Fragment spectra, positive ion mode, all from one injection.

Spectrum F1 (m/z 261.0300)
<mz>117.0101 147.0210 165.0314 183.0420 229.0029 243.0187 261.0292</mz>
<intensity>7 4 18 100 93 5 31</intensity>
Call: Reads as metal adduct ion. Estimated probability 0.72. Elutes at 140 s.

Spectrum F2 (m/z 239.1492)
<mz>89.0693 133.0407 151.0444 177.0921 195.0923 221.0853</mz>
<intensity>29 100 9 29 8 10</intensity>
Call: Ion formula C10H23O6+; adduct and structure open. This scan alone may not settle the call. Some main peaks are unassigned, so the spectrum may be mixed. Elutes at 145 s.

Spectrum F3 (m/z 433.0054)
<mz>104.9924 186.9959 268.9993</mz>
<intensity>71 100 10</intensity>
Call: Likely salt cluster ion: C10H15O10Na6+. Estimated probability 0.87. Elutes at 160 s.

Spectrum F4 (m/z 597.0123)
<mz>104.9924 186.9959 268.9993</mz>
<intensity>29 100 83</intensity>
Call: Likely salt cluster ion: C14H21O14Na8+. Estimated probability 0.94. Elutes at 162 s.

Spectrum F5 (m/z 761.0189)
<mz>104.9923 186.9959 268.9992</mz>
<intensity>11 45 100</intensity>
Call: Likely salt cluster ion: C18H27O18Na10+. Estimated probability 0.85. Elutes at 166 s.

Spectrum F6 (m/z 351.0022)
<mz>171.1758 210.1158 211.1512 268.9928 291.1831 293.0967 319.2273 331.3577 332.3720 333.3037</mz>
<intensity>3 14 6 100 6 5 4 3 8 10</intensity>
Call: Likely salt cluster ion: C8H12O8Na5+. This scan alone may not settle the call. Estimated probability 0.95. Elutes at 171 s.

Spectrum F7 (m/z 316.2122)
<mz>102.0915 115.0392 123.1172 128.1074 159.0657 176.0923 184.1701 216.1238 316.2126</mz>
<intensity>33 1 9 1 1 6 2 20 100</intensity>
<label>"C5H12NO+" "C5H7O3+" "C9H15+" "C7H14NO+" "" "C7H14NO4+" "C11H22NO+" "C10H18NO4+" "C16H30NO5+ precursor"</label>
Call: [M+H]+ of C16H29NO5; best candidate, uncertain: COC(=O)CCC(=O)OCCN1C(C)(C)CC(O)CC1(C)C. Likely class: Fatty Acyls. Estimated probability 0.62. Elutes at 183 s.
Chance of each structure for C16H29NO5 [M+H]+: COC(=O)CCC(=O)OCCN1C(C)(C)CC(O)CC1(C)C (0.62); C=C(CC(=O)OC)OOCCN1C(C)(C)CC(O)CC1(C)C (0.07); COC(=O)CCC(=O)OCCN1C(C)(C)CCC(O)C1(C)C (0.05); not listed (0.26)

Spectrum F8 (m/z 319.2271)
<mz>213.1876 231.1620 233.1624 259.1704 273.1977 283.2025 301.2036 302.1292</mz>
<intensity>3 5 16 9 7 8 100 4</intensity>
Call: Ion formula C20H31O3+; adduct and structure open. This scan alone may not settle the call. Some main peaks are unassigned, so the spectrum may be mixed. Elutes at 193 s.

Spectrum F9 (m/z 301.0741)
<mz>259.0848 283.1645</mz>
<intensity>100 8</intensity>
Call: Best ion formula, uncertain: C16H14ClN2O2+. This scan alone may not settle the call. Elutes at 195 s.

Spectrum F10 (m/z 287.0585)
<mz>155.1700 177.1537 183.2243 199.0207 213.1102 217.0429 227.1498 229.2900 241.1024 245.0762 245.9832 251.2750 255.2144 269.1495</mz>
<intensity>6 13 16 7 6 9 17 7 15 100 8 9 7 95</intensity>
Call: Ion formula C15H12ClN2O2+; adduct and structure open. This scan alone may not settle the call. Elutes at 196 s.

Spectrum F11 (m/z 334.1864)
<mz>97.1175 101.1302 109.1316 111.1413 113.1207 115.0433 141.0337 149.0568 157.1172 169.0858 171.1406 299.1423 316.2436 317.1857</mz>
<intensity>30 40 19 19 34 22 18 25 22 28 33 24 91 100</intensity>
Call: Ion formula C15H28NO7+; adduct and structure open. This scan alone may not settle the call. Elutes at 205 s.

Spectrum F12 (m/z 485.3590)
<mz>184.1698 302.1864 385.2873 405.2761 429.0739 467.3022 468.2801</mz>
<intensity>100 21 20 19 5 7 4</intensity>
<label>"C11H22NO+" "" "" "C23H37N2O4+ loss of C3H12O2" "" "" ""</label>
Call: Ion C26H49N2O6+, likely [M+H]+ of C26H48N2O6; structure open. This scan alone may not settle the call. Estimated probability 0.85. Elutes at 207 s.
Chance of each structure for C26H48N2O6 [M+H]+: CC1(C)CC(OC(=O)CCC(=O)OC2CC(C)(C)N(CCO)C(C)(C)C2)CC(C)(C)N1CCO (0.18); CC1(C)CC(O)CC(C)(C)N1CCOC(=O)CCC(=O)OCCN1C(C)(C)CC(O)CC1(C)C (in silico) (0.07); CCON1C(C)(C)CC(OC(=O)CCC(=O)OC2CC(C)(C)N(OCC)C(C)(C)C2)CC1(C)C (0.05); CC(O)N1C(C)(C)CC(OC(=O)CCC(=O)OC2CC(C)(C)N(C(C)O)C(C)(C)C2)CC1(C)C (0.04); not listed (0.66)

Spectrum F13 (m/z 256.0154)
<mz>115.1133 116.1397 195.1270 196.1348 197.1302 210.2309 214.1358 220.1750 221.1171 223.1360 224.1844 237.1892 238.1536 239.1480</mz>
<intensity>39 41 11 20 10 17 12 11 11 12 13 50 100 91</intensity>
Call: Best ion formula, uncertain: C9H8Cl2N5+. Elutes at 209 s.

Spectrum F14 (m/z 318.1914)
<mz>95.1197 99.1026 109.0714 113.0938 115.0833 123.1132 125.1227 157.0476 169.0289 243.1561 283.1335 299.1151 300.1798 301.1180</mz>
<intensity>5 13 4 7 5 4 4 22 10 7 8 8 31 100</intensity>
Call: Ion formula C15H28NO6+; adduct and structure open. This scan alone may not settle the call. Elutes at 210 s.

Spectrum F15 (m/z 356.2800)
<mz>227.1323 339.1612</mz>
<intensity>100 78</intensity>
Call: Best ion formula, uncertain: C20H38NO4+. Some main peaks are unassigned, so the spectrum may be mixed. Elutes at 217 s.

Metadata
MS platform: LTQ Velos ETD
Method: LC-MS/MS lipidomics, positive mode
Run type: pooled QC
Title: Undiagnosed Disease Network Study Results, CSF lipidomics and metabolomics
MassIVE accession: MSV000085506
